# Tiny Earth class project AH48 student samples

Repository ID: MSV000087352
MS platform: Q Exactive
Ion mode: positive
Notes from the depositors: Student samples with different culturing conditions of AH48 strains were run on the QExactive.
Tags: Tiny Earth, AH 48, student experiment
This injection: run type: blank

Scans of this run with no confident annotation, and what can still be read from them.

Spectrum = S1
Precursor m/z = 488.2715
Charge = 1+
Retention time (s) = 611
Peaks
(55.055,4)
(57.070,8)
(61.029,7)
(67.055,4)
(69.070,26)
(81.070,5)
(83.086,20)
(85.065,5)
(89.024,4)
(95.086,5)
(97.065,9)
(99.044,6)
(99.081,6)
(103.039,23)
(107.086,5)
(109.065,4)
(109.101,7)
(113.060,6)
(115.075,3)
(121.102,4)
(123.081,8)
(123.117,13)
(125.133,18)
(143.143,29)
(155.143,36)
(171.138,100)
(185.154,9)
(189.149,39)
Low-mass fragments fit 125.133 C9H17+, 109.101 C8H13+, 107.086 C8H11+, 103.039 C4H7O3+, 95.086 C7H11+, 83.086 C6H11+, 81.070 C6H9+, 69.070 C5H9+, 61.029 C2H5O2+, 57.070 C4H9+. Tentative formulas, best first: C20H42NO12+ (100% of fragment height).

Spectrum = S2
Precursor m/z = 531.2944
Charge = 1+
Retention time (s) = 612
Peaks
(82.873,2)
(87.044,75) "C4H7O2+"
(91.888,3)
(95.086,2)
(97.065,4) "C6H9O+"
(99.044,3)
(109.101,6) "C8H13+"
(111.880,2)
(121.065,86) "C8H9O+ (*Cc1ccc(O)c(C)c1)"
(123.042,6)
(123.081,3)
(137.058,3)
(163.075,5) "C10H11O2+ (*C(=O)CCc1ccc(O)c(C)c1)"
(167.204,2)
(177.128,88) "C12H17O+ (*Cc1cc(C)c(O)c(C(C)(C)C)c1)"
(207.102,100) "C12H15O3+ (*CCOC(=O)CCc1ccc(O)c(C)c1)"
(212.916,2)
(219.137,3)
(263.165,25) "C16H23O3+ (*CCOC(=O)CCc1cc(C)c(O)c(C(C)(C)C)c1)"
(418.026,2)
(441.253,2)
(526.450,3)
[M+H]+ of C30H42O8, probably Cc1cc(CCC(=O)OCCOCCOCCOC(=O)CCc2cc(C)c(O)c(C(C)(C)C)c2)ccc1O. Class: Benzene and substituted derivatives.
Structure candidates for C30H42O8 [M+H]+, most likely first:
  Cc1cc(CCC(=O)OCCOCCOCCOC(=O)CCc2cc(C)c(O)c(C(C)(C)C)c2)ccc1O 0.71
  something else 0.29

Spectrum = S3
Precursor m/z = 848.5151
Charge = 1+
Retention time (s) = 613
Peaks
(73.029,4)
(73.065,3)
(87.044,15) "C4H7O2+"
(89.060,84)
(91.887,3)
(97.065,6) "C6H9O+"
(99.045,3)
(105.070,100) "C8H9+"
(109.065,3)
(111.081,3)
(113.060,5) "C6H9O2+"
(115.075,3)
(117.091,3)
(119.085,4) "C9H11+"
(121.065,13) "C8H9O+"
(123.080,4)
(131.070,5) "C6H11O3+"
(131.086,13) "C10H11+"
(133.086,45)
(137.096,3)
(147.081,35) "C10H11O+"
(149.096,10) "C10H13O+"
(177.112,8)
(223.113,5) "C16H15O+"
(225.128,22) "C16H17O+"
(249.128,5) "C18H17O+"
(269.153,3)
(373.218,4) "C26H29O2+"
C46H74NO13+; most likely C46H70O13 as [M+NH4]+. No structure assigned.
Structure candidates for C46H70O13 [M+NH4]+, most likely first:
  CC(OCCOCCOCCOCCOCCOCCOCCOCCOCCOCCOCCOCCOc1ccc(C(C)c2ccccc2)cc1)c1ccccc1 (in silico) 0.11
  something else 0.89

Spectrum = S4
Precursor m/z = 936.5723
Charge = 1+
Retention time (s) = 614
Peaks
(73.029,3)
(73.065,3)
(79.054,2)
(87.044,15) "C4H7O2+"
(89.060,73) "C4H9O2+"
(95.049,2)
(97.065,2)
(99.044,2)
(105.070,100) "C8H9+"
(113.060,1)
(115.076,2)
(117.091,2)
(121.065,8) "C8H9O+"
(123.081,3)
(131.070,4) "C6H11O3+"
(131.086,9) "C10H11+"
(133.086,32) "C6H13O3+"
(147.080,14) "C10H11O+"
(149.096,3)
(165.092,1)
(175.096,2)
(177.112,7) "C8H17O4+"
(223.112,1)
(225.128,21) "C16H17O+"
(251.143,3)
(269.155,2)
(327.177,1)
(373.217,4)
Ion formula probably C50H82NO15+.

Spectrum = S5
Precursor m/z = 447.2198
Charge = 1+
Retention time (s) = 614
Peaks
(57.070,3) "C4H9+"
(69.070,15) "C5H9+"
(81.070,3) "C6H9+"
(83.086,8) "C6H11+"
(95.085,2) "C7H11+"
(97.101,2) "C7H13+"
(99.080,2) "C6H11O+"
(103.039,8) "C4H7O3+"
(105.070,9) "C8H9+"
(111.081,1)
(115.076,1)
(123.080,2) "C8H11O+"
(123.117,2) "C9H15+"
(125.096,1)
(149.023,3) "C8H5O3+"
(155.143,4) "C10H19O+"
(185.042,3) "C6H10NaO5+"
(185.154,13) "C11H21O2+"
(215.053,10) "C7H12NaO6+"
(245.063,12) "C8H14NaO7+"
(275.075,7) "C9H16NaO8+"
(291.860,1)
(327.178,38)
(357.188,8)
(387.199,14) "C17H32NaO8+ (loss of C2H4O2)"
(394.129,1)
(417.209,20) "C18H34NaO9+ (loss of CH2O)"
(447.221,100) "C19H36NaO10+ precursor"
C19H36NaO10+; most likely C19H36O10 as [M+Na]+. No structure assigned. This ion alone may not settle the call.

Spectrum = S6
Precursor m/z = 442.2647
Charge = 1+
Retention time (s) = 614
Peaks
(55.055,2)
(57.070,3)
(59.050,1)
(61.029,16) "C2H5O2+"
(67.055,3)
(69.070,20) "C5H9+"
(73.029,2)
(73.065,1)
(81.070,11) "C6H9+"
(83.086,12) "C6H11+"
(85.065,2)
(87.081,2)
(99.081,10) "C6H11O+"
(103.039,100) "C4H7O3+"
(111.117,2)
(113.096,4)
(123.117,33) "C9H15+"
(125.133,4)
(141.127,2)
(143.143,3)
(153.128,5) "C10H17O+"
(155.143,100) "C10H19O+"
(173.154,18) "C10H21O2+"
(183.138,4) "C11H19O2+"
(185.154,91) "C11H21O2+"
(203.165,10) "C11H23O3+"
(215.165,18) "C12H23O3+"
(233.175,2)
C19H40NO10+; most likely C19H36O10 as [M+NH4]+. No structure assigned.

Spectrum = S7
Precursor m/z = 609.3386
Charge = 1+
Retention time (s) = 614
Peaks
(69.070,1)
(73.029,4) "C3H5O2+"
(73.065,1)
(87.044,6) "C4H7O2+"
(89.060,27)
(91.887,2)
(93.070,2)
(95.086,1)
(97.065,5) "C6H9O+"
(99.044,3)
(103.039,1)
(105.070,100) "C8H9+"
(106.073,7)
(113.060,2)
(121.065,6) "C8H9O+"
(123.081,3)
(131.070,3)
(131.086,4) "C10H11+"
(133.086,14)
(147.081,2)
(149.096,1)
(177.112,4)
(225.128,4)
(251.145,1)
(269.154,1)
(298.347,3)
(446.698,1)
(609.341,58) "C34H50NaO8+ precursor"
[M+Na]+ of C34H50O8, probably Cc1cc(CCC(=O)OCCOCCOCCOC(=O)CCc2cc(C)c(O)c(C(C)(C)C)c2)cc(C(C)(C)C)c1O. Class: Benzene and substituted derivatives. This ion alone may not settle the call.

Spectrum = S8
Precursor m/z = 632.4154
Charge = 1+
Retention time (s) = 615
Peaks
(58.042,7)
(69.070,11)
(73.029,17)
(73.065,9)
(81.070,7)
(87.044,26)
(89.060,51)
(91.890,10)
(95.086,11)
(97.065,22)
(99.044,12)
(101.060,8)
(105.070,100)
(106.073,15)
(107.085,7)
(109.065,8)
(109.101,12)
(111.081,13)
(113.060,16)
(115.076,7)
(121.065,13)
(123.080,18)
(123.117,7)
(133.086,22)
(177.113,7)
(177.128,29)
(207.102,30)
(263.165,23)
Low-mass fragments fit 123.117 C9H15+, 109.101 C8H13+, 105.070 C8H9+, 95.086 C7H11+, 89.060 C4H9O2+, 87.044 C4H7O2+, 81.070 C6H9+, 73.029 C3H5O2+, 69.070 C5H9+. Possible markers: 89.060 (polyethylene glycol unit). Tentative formulas, best first: C36H58NO8+ (92% of fragment height).
